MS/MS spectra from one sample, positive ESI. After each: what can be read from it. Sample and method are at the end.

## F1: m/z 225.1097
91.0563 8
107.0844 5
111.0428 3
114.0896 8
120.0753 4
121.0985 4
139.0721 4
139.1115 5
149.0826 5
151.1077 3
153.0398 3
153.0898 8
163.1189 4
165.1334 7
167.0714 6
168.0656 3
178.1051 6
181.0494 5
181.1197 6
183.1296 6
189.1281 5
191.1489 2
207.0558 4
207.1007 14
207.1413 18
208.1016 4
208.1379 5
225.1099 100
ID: Ion formula probably C10H18NaO4+. The call may need more than this one scan. It comes off at 70 s.

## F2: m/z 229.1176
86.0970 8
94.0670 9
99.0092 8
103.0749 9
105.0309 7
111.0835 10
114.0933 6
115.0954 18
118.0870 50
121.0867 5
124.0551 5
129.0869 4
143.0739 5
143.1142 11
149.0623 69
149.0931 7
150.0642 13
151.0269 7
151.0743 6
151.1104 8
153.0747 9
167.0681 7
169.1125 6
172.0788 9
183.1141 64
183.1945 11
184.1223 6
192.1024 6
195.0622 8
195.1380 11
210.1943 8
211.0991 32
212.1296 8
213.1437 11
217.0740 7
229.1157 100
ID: Low-mass fragments fit 118.0870 C5H12NO2+, 86.0970 C5H12N+. No confident formula. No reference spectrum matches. It comes off at 70 s.

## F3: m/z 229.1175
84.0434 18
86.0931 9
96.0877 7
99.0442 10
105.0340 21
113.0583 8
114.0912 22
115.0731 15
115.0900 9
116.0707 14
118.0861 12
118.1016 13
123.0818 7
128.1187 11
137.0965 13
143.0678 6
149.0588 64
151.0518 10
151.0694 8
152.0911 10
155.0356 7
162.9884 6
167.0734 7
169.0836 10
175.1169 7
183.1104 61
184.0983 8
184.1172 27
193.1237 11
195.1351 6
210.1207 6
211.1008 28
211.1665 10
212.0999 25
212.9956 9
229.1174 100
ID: Composition C10H17N2O4+; not identified further. This scan alone may not settle the call. It comes off at 71 s.

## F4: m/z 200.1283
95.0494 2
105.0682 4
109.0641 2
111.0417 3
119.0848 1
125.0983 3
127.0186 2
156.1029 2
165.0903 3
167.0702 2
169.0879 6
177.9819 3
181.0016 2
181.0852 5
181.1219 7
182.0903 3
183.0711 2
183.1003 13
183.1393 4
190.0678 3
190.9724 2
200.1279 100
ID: Composition C10H18NO3+; not identified further. It comes off at 72 s.

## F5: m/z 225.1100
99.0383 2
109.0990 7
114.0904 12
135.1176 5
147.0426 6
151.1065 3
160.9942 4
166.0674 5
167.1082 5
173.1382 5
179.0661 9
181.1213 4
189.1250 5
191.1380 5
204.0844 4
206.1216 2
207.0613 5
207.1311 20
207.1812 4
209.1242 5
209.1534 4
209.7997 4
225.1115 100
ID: Neutral losses: CO2 to 181.1213. Low-mass fragments fit 173.1382 C7H17N4O+. No confident formula. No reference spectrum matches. It comes off at 73 s.

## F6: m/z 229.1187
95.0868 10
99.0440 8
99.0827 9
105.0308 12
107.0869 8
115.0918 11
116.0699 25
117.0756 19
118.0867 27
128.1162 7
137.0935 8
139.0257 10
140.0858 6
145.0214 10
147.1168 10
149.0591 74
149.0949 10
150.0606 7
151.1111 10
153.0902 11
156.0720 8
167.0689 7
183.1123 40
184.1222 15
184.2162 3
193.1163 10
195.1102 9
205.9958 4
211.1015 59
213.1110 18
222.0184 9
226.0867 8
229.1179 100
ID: Ion formula probably C10H17N2O4+. This scan alone may not settle the call. It comes off at 74 s.

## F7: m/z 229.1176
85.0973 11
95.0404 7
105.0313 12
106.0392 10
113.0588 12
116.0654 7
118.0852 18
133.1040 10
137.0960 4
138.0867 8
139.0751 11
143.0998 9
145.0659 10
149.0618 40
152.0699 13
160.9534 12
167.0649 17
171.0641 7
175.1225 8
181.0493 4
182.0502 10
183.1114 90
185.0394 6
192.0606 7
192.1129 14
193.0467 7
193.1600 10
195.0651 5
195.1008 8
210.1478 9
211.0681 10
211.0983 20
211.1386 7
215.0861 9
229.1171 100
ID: Ion formula probably C10H17N2O4+. It comes off at 75 s.

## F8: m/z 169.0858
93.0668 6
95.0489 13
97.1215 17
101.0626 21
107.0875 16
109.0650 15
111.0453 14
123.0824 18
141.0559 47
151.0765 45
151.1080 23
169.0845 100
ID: Composition C9H13O3+; not identified further. This scan alone may not settle the call. It comes off at 82 s.

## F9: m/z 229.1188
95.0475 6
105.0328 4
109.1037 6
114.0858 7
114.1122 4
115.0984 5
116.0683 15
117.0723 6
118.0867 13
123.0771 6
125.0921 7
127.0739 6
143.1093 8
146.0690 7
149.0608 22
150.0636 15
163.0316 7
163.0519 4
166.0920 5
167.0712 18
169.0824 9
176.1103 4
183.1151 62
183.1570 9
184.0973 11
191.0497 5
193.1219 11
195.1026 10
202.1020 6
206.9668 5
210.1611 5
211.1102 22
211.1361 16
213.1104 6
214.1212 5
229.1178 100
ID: Composition C10H17N2O4+; not identified further. This scan alone may not settle the call. It comes off at 83 s.

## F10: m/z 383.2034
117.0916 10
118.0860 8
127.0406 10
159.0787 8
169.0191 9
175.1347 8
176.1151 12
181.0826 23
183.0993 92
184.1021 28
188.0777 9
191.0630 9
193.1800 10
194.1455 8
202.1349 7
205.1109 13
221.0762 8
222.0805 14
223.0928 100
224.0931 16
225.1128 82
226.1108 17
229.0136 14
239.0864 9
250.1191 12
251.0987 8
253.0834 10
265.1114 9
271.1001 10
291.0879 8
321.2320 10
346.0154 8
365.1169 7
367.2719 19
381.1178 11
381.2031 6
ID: Low-mass fragments fit 118.0860 C5H12NO2+, 117.0916 C6H13O2+. No confident formula. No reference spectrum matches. It comes off at 83 s.

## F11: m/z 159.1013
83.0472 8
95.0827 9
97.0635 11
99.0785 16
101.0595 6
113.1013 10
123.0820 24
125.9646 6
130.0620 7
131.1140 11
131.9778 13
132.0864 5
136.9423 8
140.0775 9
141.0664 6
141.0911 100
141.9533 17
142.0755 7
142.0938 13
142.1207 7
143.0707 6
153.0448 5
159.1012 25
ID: C8H15O3+; most likely C8H14O3 as [M+H]+. No structure assigned. Confidence 0.71. It comes off at 84 s.
Peaks: 159.1012 C8H15O3+ (precursor) | 143.0707 C7H11O3+ (CH4 lost) | 141.0911 C8H13O2+ (H2O lost) | 101.0595 C5H9O2+ (C3H6O lost) | 97.0635 C6H9O+ (C2H6O2 lost)

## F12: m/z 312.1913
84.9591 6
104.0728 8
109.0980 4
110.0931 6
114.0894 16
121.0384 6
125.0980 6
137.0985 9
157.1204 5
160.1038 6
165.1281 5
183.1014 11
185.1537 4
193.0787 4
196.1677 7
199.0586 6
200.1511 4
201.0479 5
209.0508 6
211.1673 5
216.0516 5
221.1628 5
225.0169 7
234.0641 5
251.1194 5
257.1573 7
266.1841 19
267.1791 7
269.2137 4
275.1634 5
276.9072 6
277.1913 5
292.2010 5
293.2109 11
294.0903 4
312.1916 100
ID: Neutral losses: CH2O2 to 266.1841. Low-mass fragments fit 165.1281 C11H17O+. No confident formula. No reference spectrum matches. It comes off at 86 s.

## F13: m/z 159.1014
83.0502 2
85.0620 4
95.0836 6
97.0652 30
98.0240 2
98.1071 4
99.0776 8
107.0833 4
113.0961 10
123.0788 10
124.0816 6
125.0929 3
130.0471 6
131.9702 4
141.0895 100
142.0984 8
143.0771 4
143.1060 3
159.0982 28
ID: Composition C8H15O3+; not identified further. This scan alone may not settle the call. It comes off at 88 s.

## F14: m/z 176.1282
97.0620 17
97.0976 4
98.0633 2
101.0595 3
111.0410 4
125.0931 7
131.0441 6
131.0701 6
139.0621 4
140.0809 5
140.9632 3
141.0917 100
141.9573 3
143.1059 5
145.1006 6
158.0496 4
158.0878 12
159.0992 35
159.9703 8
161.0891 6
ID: C8H18NO3+; most likely C8H14O3 as [M+NH4]+. No structure assigned. This scan alone may not settle the call. Confidence 0.80. It comes off at 89 s.
Peaks: 141.0917 C8H13O2+ (H2O + NH3 lost) | 131.0701 C6H11O3+ (C2H7N lost)

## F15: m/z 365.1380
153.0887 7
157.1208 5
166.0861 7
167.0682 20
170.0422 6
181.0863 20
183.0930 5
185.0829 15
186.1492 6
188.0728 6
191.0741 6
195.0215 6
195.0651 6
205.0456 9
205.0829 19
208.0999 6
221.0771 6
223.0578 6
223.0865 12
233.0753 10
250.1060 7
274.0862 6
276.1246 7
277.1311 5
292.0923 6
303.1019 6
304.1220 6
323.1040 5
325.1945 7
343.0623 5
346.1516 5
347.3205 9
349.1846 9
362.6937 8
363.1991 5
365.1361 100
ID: Ion formula probably C20H22NaO5+. This ion alone may not settle the call. It comes off at 92 s.

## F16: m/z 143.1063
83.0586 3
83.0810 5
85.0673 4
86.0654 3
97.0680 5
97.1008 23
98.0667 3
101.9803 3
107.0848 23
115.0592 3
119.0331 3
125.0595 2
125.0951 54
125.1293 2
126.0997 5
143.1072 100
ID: C8H15O2+; most likely C8H14O2 as [M+H]+. No structure assigned. This scan alone may not settle the call. Confidence 0.92. It comes off at 94 s.
Ranked candidates for C8H14O2 [M+H]+: gamma-Octanolactone, CCCCC1CCC(=O)O1 0.09 | 3,6-Octanedione, CCC(=O)CCC(=O)CC 0.04 | 6-methylheptane-2,5-dione, CC(=O)CCC(=O)C(C)C 0.03 | 3-methylheptane-2,6-dione, CC(=O)CCC(C)C(C)=O 0.03 | 2,5-Octanedione, CCCC(=O)CCC(C)=O 0.03 | not listed 0.78
Peaks: 143.1072 C8H15O2+ (precursor) | 125.0951 C8H13O+ (H2O lost) | 107.0848 C8H11+ (2 H2O lost) | 97.1008 C7H13+ (CH2O2 lost)

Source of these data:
Study organism: Homo sapiens
Instrument: maXis
Study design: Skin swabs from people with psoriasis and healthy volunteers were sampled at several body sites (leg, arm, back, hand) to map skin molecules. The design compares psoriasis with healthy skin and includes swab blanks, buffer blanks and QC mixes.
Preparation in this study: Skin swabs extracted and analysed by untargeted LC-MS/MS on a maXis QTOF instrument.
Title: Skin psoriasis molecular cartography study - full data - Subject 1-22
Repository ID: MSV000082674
